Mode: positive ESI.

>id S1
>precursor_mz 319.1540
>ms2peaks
95.0861 | 30 "C7H11+" / 107.0860 | 52 "C8H11+" / 109.0652 | 26 "C7H9O+" / 119.0860 | 33 "C9H11+" /
123.0810 | 28 "C8H11O+" / 133.1013 | 32 / 145.1012 | 34 / 157.1010 | 41 "C12H13+" /
159.0804 | 27 "C11H11O+" / 159.1166 | 28 "C12H15+" / 171.1169 | 45 "C13H15+" / 173.0960 | 26 "C12H13O+" /
185.1323 | 30 "C14H17+" / 199.1121 | 27 "C14H15O+" / 203.1069 | 26 "C13H15O2+" / 213.1277 | 36 "C15H17O+" /
227.1073 | 28 "C15H15O2+" / 231.1383 | 36 "C15H19O2+" / 241.1221 | 28 / 255.1390 | 30 "C17H19O2+" /
255.1740 | 26 / 259.1328 | 43 / 273.1488 | 46 "C17H21O3+" / 273.1851 | 42 /
283.1695 | 38 / 301.1436 | 51 "C18H21O4+" / 301.1803 | 70 / 319.1540 | 100 "C18H23O5+ (precursor)"
END
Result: The ion is C18H23O5+. Estimated probability 0.98. It comes off at 8.5 min.
Candidates for C18H22O5 [M+H]+, with the chance of each: Laurycolactone A, CC1=CC(=O)C2(C)C1CC(=O)C1(C)C3C(=O)OC(C3C)C(O)C21, p=0.13 | 3-hydroxy-5,17-dioxo-4,5-secoestra-2,10-diene-3-oic acid, CC12CCC3C(=CC=C(O)C(=O)O)C(=O)CCC3C1CCC2=O, p=0.06 | CC12CCC3C(CCC45OC4C(=O)C4OC4C35O)C1CCC2=O, p=0.04 | none of these, p=0.77

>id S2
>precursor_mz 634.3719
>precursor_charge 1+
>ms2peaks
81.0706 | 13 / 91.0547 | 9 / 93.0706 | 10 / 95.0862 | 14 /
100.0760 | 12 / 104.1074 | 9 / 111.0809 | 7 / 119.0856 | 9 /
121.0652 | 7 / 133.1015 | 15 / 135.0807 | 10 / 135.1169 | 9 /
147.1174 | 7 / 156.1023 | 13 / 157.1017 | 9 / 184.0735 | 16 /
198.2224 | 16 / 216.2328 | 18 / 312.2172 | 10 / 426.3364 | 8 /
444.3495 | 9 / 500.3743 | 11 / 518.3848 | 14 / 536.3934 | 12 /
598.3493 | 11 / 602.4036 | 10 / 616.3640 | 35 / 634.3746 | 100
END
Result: Losses from the precursor: H2O to 616.3640. By mass alone: 157.1017 C12H13+, 156.1023 C8H14NO2+, 147.1174 C11H15+, 135.1169 C10H15+, 135.0807 C9H11O+, 121.0652 C8H9O+, 119.0856 C9H11+, 111.0809 C7H11O+, 104.1074 C5H14NO+, 100.0760 C5H10NO+, 95.0862 C7H11+, 93.0706 C7H9+, 91.0547 C7H7+, 81.0706 C6H9+. Commonly read as 104.1074 (choline), 91.0547 (benzyl or tropylium), though other structures fit. It comes off at 8.5 min.

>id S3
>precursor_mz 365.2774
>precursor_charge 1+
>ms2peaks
81.0705 | 7 "C6H9+" / 95.0863 | 6 "C7H11+" / 107.0859 | 10 "C8H11+" / 109.0654 | 6 "C7H9O+" /
119.0858 | 9 "C9H11+" / 121.1015 | 7 "C9H13+" / 126.0528 | 49 "C4H9NNaO2+" / 133.1014 | 6 /
151.0754 | 6 "C9H11O2+" / 159.1163 | 7 / 161.0960 | 7 "C11H13O+" / 171.1169 | 7 "C13H15+" /
173.0960 | 7 "C12H13O+" / 185.1330 | 6 "C14H17+" / 199.1121 | 6 / 240.2322 | 32 "C15H30NO+" /
262.2142 | 45 "C15H29NNaO+" / 269.1537 | 7 / 273.1483 | 6 / 287.1641 | 7 /
301.1801 | 8 / 307.2719 | 55 / 319.1911 | 7 / 329.1750 | 10 /
330.1770 | 7 / 347.1853 | 13 / 348.1877 | 7 / 365.2773 | 100 "C19H38N2NaO3+ (precursor)"
END
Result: Tentative composition C19H38N2NaO3+. This scan alone may not settle the call. Estimated probability 0.88. It comes off at 8.6 min.

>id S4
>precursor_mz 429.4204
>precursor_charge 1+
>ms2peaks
79.0549 | 5 "C6H7+" / 81.0705 | 32 "C6H9+" / 84.0814 | 6 "C5H10N+" / 93.0704 | 6 "C7H9+" /
95.0861 | 21 "C7H11+" / 107.0859 | 9 "C8H11+" / 109.1016 | 18 "C8H13+" / 121.1014 | 10 "C9H13+" /
123.1171 | 10 "C9H15+" / 135.1170 | 11 "C10H15+" / 137.1326 | 12 "C10H17+" / 138.1278 | 16 "C9H16N+" /
140.1434 | 15 "C9H18N+" / 149.1326 | 15 "C11H17+" / 154.1590 | 6 "C10H20N+" / 205.1952 | 4 "C15H25+" /
208.2061 | 37 "C14H26N+" / 276.2686 | 100 / 429.4205 | 54 "C29H53N2+ (precursor)"
END
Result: The ion is C29H53N2+. Estimated probability 1.00. It comes off at 8.6 min.

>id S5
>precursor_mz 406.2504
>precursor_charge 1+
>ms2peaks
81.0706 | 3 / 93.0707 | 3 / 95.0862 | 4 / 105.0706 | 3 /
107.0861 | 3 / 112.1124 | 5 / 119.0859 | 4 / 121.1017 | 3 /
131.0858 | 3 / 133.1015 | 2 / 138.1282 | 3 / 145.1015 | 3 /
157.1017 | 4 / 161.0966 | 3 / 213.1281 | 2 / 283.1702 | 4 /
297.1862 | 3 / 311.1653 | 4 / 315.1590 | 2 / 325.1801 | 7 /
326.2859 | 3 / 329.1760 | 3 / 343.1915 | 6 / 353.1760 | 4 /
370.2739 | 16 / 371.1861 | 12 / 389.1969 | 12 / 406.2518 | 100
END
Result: Losses from the precursor: HPO3 to 326.2859. By mass alone: 157.1017 C12H13+, 138.1282 C9H16N+, 131.0858 C10H11+, 121.1017 C9H13+, 119.0859 C9H11+, 112.1124 C7H14N+, 107.0861 C8H11+, 105.0706 C8H9+, 95.0862 C7H11+, 93.0707 C7H9+, 81.0706 C6H9+. It comes off at 8.6 min.

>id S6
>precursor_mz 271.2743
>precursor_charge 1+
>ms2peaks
81.0704 | 5 "C6H9+" / 93.0705 | 3 / 95.0862 | 6 "C7H11+" / 109.1018 | 4 /
145.1014 | 4 / 183.1171 | 3 / 187.1119 | 6 / 211.1120 | 4 /
211.1486 | 3 / 229.1590 | 3 / 239.0278 | 3 / 240.2323 | 100 "C15H30NO+" /
254.2480 | 13 "C16H32NO+" / 271.2745 | 33 "C16H35N2O+ (precursor)"
END
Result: Tentatively N-[3-(methylamino)propyl]dodecanamide, CCCCCCCCCCCC(=O)NCCCNC or a related isomer (C16H34N2O, [M+H]+). Estimated probability 0.62. It comes off at 8.6 min.
Candidates for C16H34N2O [M+H]+, with the chance of each: N-[3-(methylamino)propyl]dodecanamide, CCCCCCCCCCCC(=O)NCCCNC, p=0.62 | none of these, p=0.38

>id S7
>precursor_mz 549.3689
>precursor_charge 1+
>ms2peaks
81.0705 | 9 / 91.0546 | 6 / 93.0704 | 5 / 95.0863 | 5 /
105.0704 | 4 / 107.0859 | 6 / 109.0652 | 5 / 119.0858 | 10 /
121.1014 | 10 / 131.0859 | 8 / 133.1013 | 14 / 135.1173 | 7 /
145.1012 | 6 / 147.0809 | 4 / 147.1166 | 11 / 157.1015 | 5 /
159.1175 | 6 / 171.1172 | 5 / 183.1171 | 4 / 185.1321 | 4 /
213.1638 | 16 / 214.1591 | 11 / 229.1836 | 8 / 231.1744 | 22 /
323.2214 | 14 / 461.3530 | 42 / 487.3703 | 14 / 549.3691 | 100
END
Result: By mass alone: 171.1172 C13H15+, 159.1175 C12H15+, 157.1015 C12H13+, 135.1173 C10H15+, 131.0859 C10H11+, 121.1014 C9H13+, 119.0858 C9H11+, 109.0652 C7H9O+, 107.0859 C8H11+, 105.0704 C8H9+, 95.0863 C7H11+, 93.0704 C7H9+, 91.0546 C7H7+, 81.0705 C6H9+. It comes off at 8.6 min.

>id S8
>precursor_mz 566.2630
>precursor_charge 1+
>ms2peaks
79.0550 | 16 "C6H7+" / 81.0705 | 30 "C6H9+" / 91.0548 | 41 "C7H7+" / 93.0704 | 24 "C7H9+" /
95.0861 | 22 "C7H11+" / 99.0811 | 10 "C6H11O+" / 105.0703 | 36 "C8H9+" / 107.0860 | 26 "C8H11+" /
117.0701 | 12 "C9H9+" / 119.0858 | 36 "C9H11+" / 121.1015 | 47 "C9H13+" / 129.0698 | 11 "C10H9+" /
131.0858 | 46 "C10H11+" / 133.1014 | 90 / 135.0808 | 13 "C9H11O+" / 135.1171 | 33 "C10H15+" /
143.0856 | 12 "C11H11+" / 145.1013 | 39 / 147.1169 | 64 "C11H15+" / 149.0964 | 15 "C10H13O+" /
157.1013 | 22 "C12H13+" / 159.1171 | 10 "C12H15+" / 171.1169 | 39 "C13H15+" / 185.1324 | 13 "C14H17+" /
203.1796 | 17 "C15H23+" / 213.1639 | 100 "C16H21+" / 231.1744 | 79 "C16H23O+" / 323.2216 | 23
END
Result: A weak lead: SQMG 16:4, C25H40O11S, [M+NH4]+. Estimated probability 0.56. It comes off at 8.6 min.

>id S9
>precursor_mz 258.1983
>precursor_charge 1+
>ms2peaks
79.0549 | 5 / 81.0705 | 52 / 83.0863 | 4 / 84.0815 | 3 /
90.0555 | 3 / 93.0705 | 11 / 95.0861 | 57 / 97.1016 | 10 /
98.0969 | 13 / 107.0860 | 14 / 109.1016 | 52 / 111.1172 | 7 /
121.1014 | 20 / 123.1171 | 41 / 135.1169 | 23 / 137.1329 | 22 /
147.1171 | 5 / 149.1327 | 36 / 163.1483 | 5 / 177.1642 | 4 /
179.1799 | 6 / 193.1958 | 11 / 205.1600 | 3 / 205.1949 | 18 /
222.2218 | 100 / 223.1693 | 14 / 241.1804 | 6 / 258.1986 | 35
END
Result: Losses from the precursor: HCl to 222.2218. By mass alone: 149.1327 C11H17+, 137.1329 C10H17+, 135.1169 C10H15+, 123.1171 C9H15+, 121.1014 C9H13+, 111.1172 C8H15+, 109.1016 C8H13+, 107.0860 C8H11+, 98.0969 C6H12N+, 97.1016 C7H13+, 95.0861 C7H11+, 93.0705 C7H9+, 81.0705 C6H9+. Formula candidates: C15H29ClN+ (score 0.08, explains 80%). It comes off at 8.7 min.

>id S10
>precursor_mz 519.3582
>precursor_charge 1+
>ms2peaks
214.1590 | 20 "C15H20N+" / 229.1826 | 12 "C16H23N+•" / 256.2060 | 9 "C18H26N+" / 324.2680 | 4 /
475.3686 | 100 "C32H47N2O+" / 519.3584 | 52 "C33H47N2O3+ (precursor)"
END
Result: Likely formula C33H46N2O3 ([M+H]+, ion C33H47N2O3+). Estimated probability 0.73. It comes off at 8.7 min.

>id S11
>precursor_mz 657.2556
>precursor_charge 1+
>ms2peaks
95.0498 | 3 / 212.1070 | 15 "C14H14NO+" / 239.1184 | 12 "C15H15N2O+" / 241.1337 | 10 "C15H17N2O+" /
244.2272 | 6 / 245.2318 | 5 / 254.1048 | 21 / 267.1129 | 100 "C16H15N2O2+" /
284.1161 | 8 / 285.1231 | 14 / 339.0981 | 12 "C18H15N2O5+" / 373.1409 | 5 "C19H21N2O6+" /
399.1186 | 9 / 420.1927 | 5 "C24H26N3O4+"
END
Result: Tentative composition C35H37N4O9+. Likely class: Tetrapyrroles and derivatives. Estimated probability 0.69. It comes off at 8.8 min.

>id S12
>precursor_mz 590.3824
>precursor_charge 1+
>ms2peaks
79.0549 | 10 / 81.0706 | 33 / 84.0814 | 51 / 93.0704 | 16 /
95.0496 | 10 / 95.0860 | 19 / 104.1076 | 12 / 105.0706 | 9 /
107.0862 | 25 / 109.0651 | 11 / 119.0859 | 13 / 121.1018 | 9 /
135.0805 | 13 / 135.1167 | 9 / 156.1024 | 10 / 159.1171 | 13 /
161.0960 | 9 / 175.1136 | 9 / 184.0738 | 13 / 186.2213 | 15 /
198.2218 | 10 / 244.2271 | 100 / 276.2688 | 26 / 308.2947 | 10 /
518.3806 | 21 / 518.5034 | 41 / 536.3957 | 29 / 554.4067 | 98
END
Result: Losses from the precursor: HCl to 554.4067. By mass alone: 159.1171 C12H15+, 156.1024 C8H14NO2+, 121.1018 C9H13+, 119.0859 C9H11+, 109.0651 C7H9O+, 107.0862 C8H11+, 105.0706 C8H9+, 104.1076 C5H14NO+, 95.0860 C7H11+, 95.0496 C6H7O+, 93.0704 C7H9+, 84.0814 C5H10N+, 81.0706 C6H9+, 79.0549 C6H7+. Commonly read as 84.0814 (lysine or pipecolate immonium), though other structures fit. It comes off at 8.8 min.

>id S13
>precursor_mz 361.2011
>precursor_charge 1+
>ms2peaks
81.0704 | 27 "C6H9+" / 93.0703 | 24 "C7H9+" / 95.0862 | 31 "C7H11+" / 105.0705 | 24 "C8H9+" /
107.0860 | 34 "C8H11+" / 109.0655 | 28 "C7H9O+" / 119.0857 | 32 "C9H11+" / 121.1012 | 24 "C9H13+" /
133.1010 | 28 / 135.0811 | 21 "C9H11O+" / 145.1016 | 23 / 159.1171 | 22 "C12H15+" /
171.1167 | 30 "C13H15+" / 177.0916 | 21 "C11H13O2+" / 185.1327 | 22 "C14H17+" / 199.1120 | 21 "C14H15O+" /
241.1225 | 22 "C16H17O2+" / 283.1698 | 36 "C19H23O2+" / 297.1484 | 21 / 297.1858 | 27 "C20H25O2+" /
301.1443 | 24 "C18H21O4+" / 301.1807 | 36 "C19H25O3+" / 315.1587 | 21 / 315.1956 | 27 "C20H27O3+" /
325.1803 | 25 "C21H25O3+" / 343.1534 | 24 / 343.1904 | 58 / 361.2012 | 100 "C21H29O5+ (precursor)"
END
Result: The ion is C21H29O5+. Estimated probability 1.00. It comes off at 8.8 min.

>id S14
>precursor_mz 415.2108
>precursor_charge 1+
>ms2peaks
81.0706 | 21 "C6H9+" / 93.0704 | 20 "C7H9+" / 95.0498 | 17 "C6H7O+" / 95.0860 | 17 "C7H11+" /
105.0704 | 22 "C8H9+" / 107.0862 | 25 "C8H11+" / 109.0653 | 22 "C7H9O+" / 109.1018 | 22 "C8H13+" /
114.0917 | 17 / 119.0858 | 28 "C9H11+" / 121.1014 | 22 "C9H13+" / 133.1011 | 27 /
143.0859 | 16 "C11H11+" / 145.1014 | 22 / 145.1335 | 25 / 149.0966 | 21 "C10H13O+" /
157.1015 | 18 "C12H13+" / 161.0961 | 25 "C11H13O+" / 163.1120 | 19 "C11H15O+" / 171.1171 | 19 "C13H15+" /
173.0970 | 22 "C12H13O+" / 199.1122 | 17 "C14H15O+" / 209.1329 | 16 "C16H17+" / 211.1122 | 17 "C15H15O+" /
369.2060 | 17 / 397.1995 | 25 / 397.2401 | 19 / 415.2154 | 100 "C24H31O6+ (precursor)"
END
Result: Tentative composition C24H31O6+. Estimated probability 0.84. It comes off at 8.9 min.

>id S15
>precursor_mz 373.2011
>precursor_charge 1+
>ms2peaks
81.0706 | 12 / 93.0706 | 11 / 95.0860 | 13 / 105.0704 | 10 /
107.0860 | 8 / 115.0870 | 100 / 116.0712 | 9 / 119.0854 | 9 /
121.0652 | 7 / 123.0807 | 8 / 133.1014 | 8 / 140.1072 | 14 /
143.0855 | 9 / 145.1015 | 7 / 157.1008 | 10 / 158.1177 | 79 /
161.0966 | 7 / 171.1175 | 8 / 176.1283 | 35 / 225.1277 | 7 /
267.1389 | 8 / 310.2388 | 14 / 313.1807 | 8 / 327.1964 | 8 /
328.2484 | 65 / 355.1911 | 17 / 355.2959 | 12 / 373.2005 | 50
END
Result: The ion is C22H29O5+. This scan alone may not settle the call. Some main peaks are unassigned, so the spectrum may be mixed. It comes off at 8.9 min.

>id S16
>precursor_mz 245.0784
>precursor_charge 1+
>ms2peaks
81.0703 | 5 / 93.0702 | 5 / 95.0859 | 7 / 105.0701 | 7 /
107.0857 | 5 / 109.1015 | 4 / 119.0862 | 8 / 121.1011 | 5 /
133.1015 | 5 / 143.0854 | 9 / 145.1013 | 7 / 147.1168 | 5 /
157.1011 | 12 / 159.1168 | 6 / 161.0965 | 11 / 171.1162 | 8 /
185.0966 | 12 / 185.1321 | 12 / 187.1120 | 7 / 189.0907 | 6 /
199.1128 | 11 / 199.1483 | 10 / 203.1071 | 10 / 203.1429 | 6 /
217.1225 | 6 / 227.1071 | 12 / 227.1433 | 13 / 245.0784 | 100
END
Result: Tentative composition C12H14NaO4+. It comes off at 8.9 min.

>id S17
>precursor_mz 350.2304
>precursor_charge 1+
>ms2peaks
79.0551 | 5 "C6H7+" / 81.0706 | 16 "C6H9+" / 84.0814 | 5 "C5H10N+" / 95.0860 | 8 "C7H11+" /
109.1017 | 3 "C8H13+" / 112.1126 | 9 "C7H14N+" / 119.0859 | 3 "C9H11+" / 121.1016 | 4 "C9H13+" /
126.1282 | 7 "C8H16N+" / 129.1390 | 5 / 133.1012 | 3 / 143.1545 | 7 /
159.1164 | 4 / 171.1170 | 3 "C13H15+" / 214.2276 | 4 / 255.1395 | 4 /
273.1486 | 4 / 279.2337 | 4 "C18H31O2+" / 279.2798 | 5 / 287.1641 | 6 /
288.2339 | 3 / 297.1854 | 3 / 315.1589 | 11 / 315.1958 | 6 /
332.7379 | 6 / 333.1694 | 12 / 333.2058 | 5 "C18H30NaO4+" / 350.2307 | 100 "C18H33NNaO4+ (precursor)"
END
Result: Tentative composition C18H33NNaO4+. Another ion of the same compound would help confirm this. Estimated probability 0.83. It comes off at 8.9 min.

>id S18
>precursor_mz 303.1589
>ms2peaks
81.0705 | 25 "C6H9+" / 97.0653 | 25 "C6H9O+" / 105.0700 | 18 "C8H9+" / 107.0861 | 26 "C8H11+" /
109.0653 | 21 "C7H9O+" / 119.0859 | 19 "C9H11+" / 121.1016 | 21 "C9H13+" / 133.1011 | 25 /
143.0858 | 18 "C11H11+" / 145.1015 | 21 / 157.1010 | 25 "C12H13+" / 159.1170 | 23 "C12H15+" /
161.0962 | 20 "C11H13O+" / 169.1020 | 18 "C13H13+" / 171.1170 | 25 "C13H15+" / 183.1170 | 18 "C14H15+" /
197.1326 | 23 "C15H17+" / 201.1276 | 26 "C14H17O+" / 211.1482 | 18 "C16H19+" / 225.1280 | 19 "C16H17O+" /
229.1224 | 18 "C15H17O2+" / 239.1434 | 25 "C17H19O+" / 243.1380 | 40 "C16H19O2+" / 257.1535 | 46 /
267.1400 | 19 "C18H19O2+" / 285.1494 | 52 "C18H21O3+" / 285.1855 | 54 / 303.1596 | 100 "C18H23O4+ (precursor)"
END
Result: The ion is C18H23O4+. Estimated probability 1.00. It comes off at 8.9 min.

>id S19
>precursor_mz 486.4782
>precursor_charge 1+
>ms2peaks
75.0923 | 8 "C3H11N2+" / 79.0550 | 6 "C6H7+" / 81.0705 | 88 "C6H9+" / 84.0815 | 9 "C5H10N+" /
93.0704 | 5 "C7H9+" / 95.0861 | 23 "C7H11+" / 107.0860 | 6 "C8H11+" / 109.1016 | 6 "C8H13+" /
112.1125 | 26 "C7H14N+" / 121.1015 | 10 "C9H13+" / 123.1169 | 4 / 129.1389 | 22 "C7H17N2+" /
135.1172 | 4 / 137.1326 | 17 "C10H17+" / 149.1325 | 4 "C11H17+" / 211.2170 | 24 "C13H27N2+" /
265.2643 | 13 "C17H33N2+" / 276.2687 | 100 "C19H34N+" / 486.4786 | 38 "C32H60N3+ (precursor)"
END
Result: Likely formula C32H59N3 ([M+H]+, ion C32H60N3+). Estimated probability 0.79. It comes off at 8.9 min.
Candidates for C32H59N3 [M+H]+, with the chance of each: CC(C)=CCCC(C)=CCCC(C)=CCNCCCCNCCCNCC=C(C)CCC=C(C)C (in silico), p=0.07 | CC(C)=CCCC(C)=CCCC(C)=CCNCCCCN(CC=C(C)CCC=C(C)C)CCCN (in silico), p=0.03 | none of these, p=0.90

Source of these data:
Mass spectrometer: Q Exactive
Preparation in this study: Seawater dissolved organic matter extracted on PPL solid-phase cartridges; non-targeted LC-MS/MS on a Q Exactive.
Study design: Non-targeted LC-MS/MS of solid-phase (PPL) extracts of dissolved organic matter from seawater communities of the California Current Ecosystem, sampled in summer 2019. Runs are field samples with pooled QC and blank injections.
Run type: pooled QC
Title: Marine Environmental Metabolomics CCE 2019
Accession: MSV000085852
